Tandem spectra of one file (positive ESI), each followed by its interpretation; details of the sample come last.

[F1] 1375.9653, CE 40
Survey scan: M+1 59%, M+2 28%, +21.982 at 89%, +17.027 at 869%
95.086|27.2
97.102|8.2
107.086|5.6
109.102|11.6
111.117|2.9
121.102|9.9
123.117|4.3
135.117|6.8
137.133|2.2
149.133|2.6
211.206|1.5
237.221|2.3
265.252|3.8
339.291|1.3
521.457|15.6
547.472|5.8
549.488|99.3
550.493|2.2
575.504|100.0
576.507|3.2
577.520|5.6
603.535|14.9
Composition C75H141O17P2+; not identified further. Some main peaks are unassigned, so the spectrum may be mixed. Elutes at 9.5 min.

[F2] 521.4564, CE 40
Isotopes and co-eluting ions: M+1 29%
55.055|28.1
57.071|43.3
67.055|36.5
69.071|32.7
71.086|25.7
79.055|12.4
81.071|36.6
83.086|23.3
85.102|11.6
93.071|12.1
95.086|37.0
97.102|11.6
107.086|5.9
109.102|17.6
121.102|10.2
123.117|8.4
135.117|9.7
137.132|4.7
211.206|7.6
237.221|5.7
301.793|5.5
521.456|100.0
By mass alone: 123.117 C9H15+, 121.102 C9H13+, 109.102 C8H13+, 107.086 C8H11+, 97.102 C7H13+, 95.086 C7H11+, 93.071 C7H9+, 85.102 C6H13+, 83.086 C6H11+, 81.071 C6H9+, 79.055 C6H7+, 71.086 C5H11+, 69.071 C5H9+, 67.055 C5H7+. No confident formula. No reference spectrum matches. Elutes at 9.6 min.

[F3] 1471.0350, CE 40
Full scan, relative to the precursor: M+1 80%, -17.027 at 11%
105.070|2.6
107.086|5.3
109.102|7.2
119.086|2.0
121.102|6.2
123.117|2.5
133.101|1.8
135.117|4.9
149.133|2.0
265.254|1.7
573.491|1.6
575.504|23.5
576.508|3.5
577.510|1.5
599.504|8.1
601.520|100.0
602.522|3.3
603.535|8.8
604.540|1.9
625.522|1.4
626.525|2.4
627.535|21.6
Composition C81H150NO17P2+; not identified further. Some main peaks are unassigned, so the spectrum may be mixed. Elutes at 9.7 min.

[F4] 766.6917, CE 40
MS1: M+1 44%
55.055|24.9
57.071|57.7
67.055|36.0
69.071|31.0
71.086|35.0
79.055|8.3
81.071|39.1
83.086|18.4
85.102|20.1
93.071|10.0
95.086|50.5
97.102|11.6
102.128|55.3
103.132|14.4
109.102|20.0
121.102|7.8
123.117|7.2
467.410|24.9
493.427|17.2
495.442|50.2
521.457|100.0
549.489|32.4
Composition C47H92NO6+; not identified further. Elutes at 9.5 min.
Annotated peaks: 493.427 C31H57O4+ | 123.117 C9H15+ | 121.102 C9H13+ | 109.102 C8H13+ | 97.102 C7H13+ | 95.086 C7H11+ | 93.071 C7H9+ | 85.102 C6H13+ | 83.086 C6H11+ | 81.071 C6H9+ | 79.055 C6H7+ | 71.086 C5H11+ | 69.071 C5H9+ | 67.055 C5H7+ | 57.071 C4H9+ | 55.055 C4H7+

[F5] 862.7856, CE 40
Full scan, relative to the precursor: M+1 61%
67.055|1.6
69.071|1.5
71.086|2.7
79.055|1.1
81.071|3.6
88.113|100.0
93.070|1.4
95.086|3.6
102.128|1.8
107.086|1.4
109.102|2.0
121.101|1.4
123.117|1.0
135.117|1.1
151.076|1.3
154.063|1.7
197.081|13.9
Tentative composition C54H104NO6+. Elutes at 9.6 min.
Annotated peaks: 197.081 C10H13O4+

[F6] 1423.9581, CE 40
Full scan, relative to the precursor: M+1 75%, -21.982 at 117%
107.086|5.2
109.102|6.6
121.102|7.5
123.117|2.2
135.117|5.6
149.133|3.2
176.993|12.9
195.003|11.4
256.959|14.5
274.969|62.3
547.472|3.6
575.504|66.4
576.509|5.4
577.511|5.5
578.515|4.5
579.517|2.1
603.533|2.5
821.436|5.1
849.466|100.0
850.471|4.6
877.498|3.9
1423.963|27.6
Tentative composition C77H142NaO17P2+. Some main peaks are unassigned, so the spectrum may be mixed. Elutes at 9.5 min.

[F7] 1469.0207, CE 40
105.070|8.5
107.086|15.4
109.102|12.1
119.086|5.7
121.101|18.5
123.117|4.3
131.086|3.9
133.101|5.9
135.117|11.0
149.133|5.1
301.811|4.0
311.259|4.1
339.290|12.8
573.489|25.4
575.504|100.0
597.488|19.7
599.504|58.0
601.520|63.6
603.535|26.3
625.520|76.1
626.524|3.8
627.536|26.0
Tentative composition C81H148NO17P2+. Some main peaks are unassigned, so the spectrum may be mixed. Elutes at 9.5 min.

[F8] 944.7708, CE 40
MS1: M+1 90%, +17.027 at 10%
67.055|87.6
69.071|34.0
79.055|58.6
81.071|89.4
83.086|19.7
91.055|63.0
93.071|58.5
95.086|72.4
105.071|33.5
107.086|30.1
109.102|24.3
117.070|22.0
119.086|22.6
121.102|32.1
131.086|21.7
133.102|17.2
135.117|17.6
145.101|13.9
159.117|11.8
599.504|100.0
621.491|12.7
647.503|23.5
Composition C61H102NO6+; not identified further. Likely class: Glycerolipids. Elutes at 9.6 min.
Annotated peaks: 621.491 C41H65O4+ | 145.101 C11H13+ | 135.117 C10H15+ | 133.102 C10H13+ | 131.086 C10H11+ | 121.102 C9H13+ | 119.086 C9H11+ | 117.070 C9H9+ | 109.102 C8H13+ | 107.086 C8H11+ | 105.071 C8H9+ | 95.086 C7H11+ | 93.071 C7H9+ | 91.055 C7H7+ | 83.086 C6H11+ | 81.071 C6H9+ | 79.055 C6H7+ | 69.071 C5H9+ | 67.055 C5H7+

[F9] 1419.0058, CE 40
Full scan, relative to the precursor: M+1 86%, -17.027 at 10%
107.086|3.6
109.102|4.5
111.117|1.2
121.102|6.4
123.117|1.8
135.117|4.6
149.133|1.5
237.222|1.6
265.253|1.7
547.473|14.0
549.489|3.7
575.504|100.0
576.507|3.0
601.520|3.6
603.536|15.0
Composition C77H146NO17P2+; not identified further. Some main peaks are unassigned, so the spectrum may be mixed. Elutes at 9.7 min.

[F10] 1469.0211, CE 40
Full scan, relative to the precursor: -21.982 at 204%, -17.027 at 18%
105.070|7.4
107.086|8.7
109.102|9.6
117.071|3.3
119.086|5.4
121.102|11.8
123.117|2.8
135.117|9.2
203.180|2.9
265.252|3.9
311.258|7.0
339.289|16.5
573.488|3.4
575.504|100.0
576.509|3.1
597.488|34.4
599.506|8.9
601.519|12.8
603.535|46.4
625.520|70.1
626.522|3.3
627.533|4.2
Composition C81H148NO17P2+; not identified further. Some main peaks are unassigned, so the spectrum may be mixed. Elutes at 9.6 min.

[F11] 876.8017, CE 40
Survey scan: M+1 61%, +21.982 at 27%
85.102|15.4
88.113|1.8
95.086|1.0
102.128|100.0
Tentative composition C55H106NO6+. Likely class: Glycerolipids. Elutes at 9.6 min.
Annotated peaks: 85.102 C6H13+

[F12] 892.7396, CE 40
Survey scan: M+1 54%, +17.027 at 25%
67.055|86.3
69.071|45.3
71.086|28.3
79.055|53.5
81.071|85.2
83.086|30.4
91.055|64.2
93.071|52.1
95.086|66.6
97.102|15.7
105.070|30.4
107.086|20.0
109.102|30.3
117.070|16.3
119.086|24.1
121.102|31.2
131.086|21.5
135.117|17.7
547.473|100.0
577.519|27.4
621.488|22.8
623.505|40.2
Composition C57H98NO6+; not identified further. Likely class: Glycerolipids. Elutes at 9.7 min.
Annotated peaks: 135.117 C10H15+ | 131.086 C10H11+ | 121.102 C9H13+ | 119.086 C9H11+ | 117.070 C9H9+ | 109.102 C8H13+ | 107.086 C8H11+ | 105.070 C8H9+ | 97.102 C7H13+ | 95.086 C7H11+ | 93.071 C7H9+ | 91.055 C7H7+ | 83.086 C6H11+ | 81.071 C6H9+ | 79.055 C6H7+ | 71.086 C5H11+ | 69.071 C5H9+ | 67.055 C5H7+

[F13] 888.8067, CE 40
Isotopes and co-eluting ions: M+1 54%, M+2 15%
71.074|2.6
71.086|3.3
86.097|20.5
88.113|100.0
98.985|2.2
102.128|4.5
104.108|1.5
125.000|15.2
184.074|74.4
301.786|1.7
By mass alone: 88.113 C5H14N+, 86.097 C5H12N+. No confident formula. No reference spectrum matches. Elutes at 9.6 min.

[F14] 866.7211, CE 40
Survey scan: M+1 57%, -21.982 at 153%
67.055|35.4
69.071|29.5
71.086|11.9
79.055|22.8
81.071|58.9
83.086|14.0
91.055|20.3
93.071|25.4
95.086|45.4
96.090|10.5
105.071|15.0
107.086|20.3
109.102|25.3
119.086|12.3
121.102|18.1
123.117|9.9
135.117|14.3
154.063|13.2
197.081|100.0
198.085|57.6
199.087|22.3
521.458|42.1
Tentative composition C55H96NO6+. Elutes at 9.5 min.
Annotated peaks: 197.081 C10H13O4+ | 154.063 C8H10O3+• | 135.117 C10H15+ | 123.117 C9H15+ | 121.102 C9H13+ | 119.086 C9H11+ | 109.102 C8H13+ | 107.086 C8H11+ | 105.071 C8H9+ | 95.086 C7H11+ | 93.071 C7H9+ | 91.055 C7H7+ | 83.086 C6H11+ | 81.071 C6H9+ | 79.055 C6H7+ | 71.086 C5H11+ | 69.071 C5H9+ | 67.055 C5H7+

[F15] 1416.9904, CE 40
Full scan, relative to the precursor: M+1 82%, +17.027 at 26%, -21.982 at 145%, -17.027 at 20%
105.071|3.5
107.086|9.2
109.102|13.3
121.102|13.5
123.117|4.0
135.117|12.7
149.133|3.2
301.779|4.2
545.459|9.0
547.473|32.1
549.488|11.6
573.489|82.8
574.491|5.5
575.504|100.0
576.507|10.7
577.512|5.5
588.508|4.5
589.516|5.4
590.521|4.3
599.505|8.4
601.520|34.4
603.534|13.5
Tentative composition C77H144NO17P2+. Some main peaks are unassigned, so the spectrum may be mixed. Elutes at 9.5 min.

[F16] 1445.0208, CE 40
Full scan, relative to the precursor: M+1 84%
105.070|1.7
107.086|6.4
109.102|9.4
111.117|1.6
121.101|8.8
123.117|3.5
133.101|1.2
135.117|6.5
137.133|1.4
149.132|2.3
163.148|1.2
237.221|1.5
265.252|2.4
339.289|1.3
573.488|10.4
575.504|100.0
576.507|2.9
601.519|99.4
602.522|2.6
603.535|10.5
Composition C79H148NO17P2+; not identified further. Some main peaks are unassigned, so the spectrum may be mixed. Elutes at 9.6 min.

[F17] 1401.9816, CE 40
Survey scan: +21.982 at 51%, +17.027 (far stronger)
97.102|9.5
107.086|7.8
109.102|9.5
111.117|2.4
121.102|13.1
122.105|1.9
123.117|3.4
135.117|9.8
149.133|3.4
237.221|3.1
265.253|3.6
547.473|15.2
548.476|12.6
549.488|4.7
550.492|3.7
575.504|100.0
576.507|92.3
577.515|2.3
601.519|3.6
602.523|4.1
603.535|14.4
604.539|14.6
Composition C77H143O17P2+; not identified further. Another ion of the same compound would help confirm this. Some main peaks are unassigned, so the spectrum may be mixed. Elutes at 9.7 min.

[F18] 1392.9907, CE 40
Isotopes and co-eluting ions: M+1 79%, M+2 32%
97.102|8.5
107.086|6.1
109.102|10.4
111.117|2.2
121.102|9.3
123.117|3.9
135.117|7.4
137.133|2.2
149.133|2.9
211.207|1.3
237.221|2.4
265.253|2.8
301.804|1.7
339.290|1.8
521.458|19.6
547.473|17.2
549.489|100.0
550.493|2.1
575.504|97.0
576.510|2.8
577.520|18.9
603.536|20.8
Composition C75H144NO17P2+; not identified further. Some main peaks are unassigned, so the spectrum may be mixed. Elutes at 9.7 min.

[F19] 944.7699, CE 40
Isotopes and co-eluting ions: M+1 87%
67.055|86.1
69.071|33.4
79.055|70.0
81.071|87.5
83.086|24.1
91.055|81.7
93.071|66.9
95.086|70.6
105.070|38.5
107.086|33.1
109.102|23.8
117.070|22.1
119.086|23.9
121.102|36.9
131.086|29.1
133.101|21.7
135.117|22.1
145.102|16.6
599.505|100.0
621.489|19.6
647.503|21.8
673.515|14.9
Composition C61H102NO6+; not identified further. Likely class: Glycerolipids. Elutes at 9.6 min.
Annotated peaks: 145.102 C11H13+ | 135.117 C10H15+ | 133.101 C10H13+ | 131.086 C10H11+ | 121.102 C9H13+ | 119.086 C9H11+ | 117.070 C9H9+ | 109.102 C8H13+ | 107.086 C8H11+ | 105.070 C8H9+ | 95.086 C7H11+ | 93.071 C7H9+ | 91.055 C7H7+ | 83.086 C6H11+ | 81.071 C6H9+ | 79.055 C6H7+ | 69.071 C5H9+ | 67.055 C5H7+

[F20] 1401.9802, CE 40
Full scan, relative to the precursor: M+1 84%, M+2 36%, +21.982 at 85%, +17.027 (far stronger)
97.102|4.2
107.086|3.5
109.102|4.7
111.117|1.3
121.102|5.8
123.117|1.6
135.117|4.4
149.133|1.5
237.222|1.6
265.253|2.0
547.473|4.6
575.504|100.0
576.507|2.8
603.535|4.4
Tentative composition C77H143O17P2+. Some main peaks are unassigned, so the spectrum may be mixed. Elutes at 9.5 min.

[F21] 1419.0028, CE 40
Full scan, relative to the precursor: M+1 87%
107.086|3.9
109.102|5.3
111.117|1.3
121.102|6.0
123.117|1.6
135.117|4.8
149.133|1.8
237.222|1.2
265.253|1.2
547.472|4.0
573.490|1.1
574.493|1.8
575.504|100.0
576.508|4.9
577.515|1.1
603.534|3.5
Tentative composition C77H144NO17P2+. What was isolated is the M+2 isotope of that ion. Elutes at 9.5 min.

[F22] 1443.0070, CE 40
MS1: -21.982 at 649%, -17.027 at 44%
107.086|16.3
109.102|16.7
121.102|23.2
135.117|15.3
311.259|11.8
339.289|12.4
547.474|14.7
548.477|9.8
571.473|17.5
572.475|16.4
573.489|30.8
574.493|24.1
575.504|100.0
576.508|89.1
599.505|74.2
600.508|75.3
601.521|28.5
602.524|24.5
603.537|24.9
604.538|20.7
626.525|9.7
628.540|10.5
Tentative composition C79H146NO17P2+. Some main peaks are unassigned, so the spectrum may be mixed. Elutes at 9.6 min.

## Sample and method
Source: Homo sapiens; Rickettsia parkeri
MS platform: Thermo Q Exactive HF hybrid Orbitrap
Sample metadata: time: 4 days; material: A549 cells; treatment: Rickettsia parkeri infection; strain: A549
Study: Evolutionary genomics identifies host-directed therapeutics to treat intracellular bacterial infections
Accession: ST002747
